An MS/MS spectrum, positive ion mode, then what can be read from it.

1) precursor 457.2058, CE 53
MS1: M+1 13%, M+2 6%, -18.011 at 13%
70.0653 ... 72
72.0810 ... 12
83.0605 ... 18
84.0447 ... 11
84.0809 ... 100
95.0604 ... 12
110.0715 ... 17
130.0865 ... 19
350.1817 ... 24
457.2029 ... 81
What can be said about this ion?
Low-mass fragments fit 130.0865 C6H12NO2+, 110.0715 C5H8N3+, 95.0604 C5H7N2+, 84.0809 C5H10N+, 84.0447 C4H6NO+, 83.0605 C4H7N2+, 72.0810 C4H10N+, 70.0653 C4H8N+. Possible markers: 110.0715 (histidine immonium), 84.0809 (lysine or pipecolate immonium), 70.0653 (proline immonium). Observed at 16.9 min.

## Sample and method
Source given for the study: Mus musculus
Mass spectrometer: Thermo Q Exactive Orbitrap
Study design: Germ-free NOD mice were colonized with stool microbiota from human trial participants who did or did not respond to short-chain fatty acid biotherapy. Stool metabolomes of the pups were compared between mice receiving responder and non-responder microbiota.
Sample: chromatography: HILIC; Merck SeQuant ZIC-pHILIC (150 x 2.1mm,5um); material: Feces
Title: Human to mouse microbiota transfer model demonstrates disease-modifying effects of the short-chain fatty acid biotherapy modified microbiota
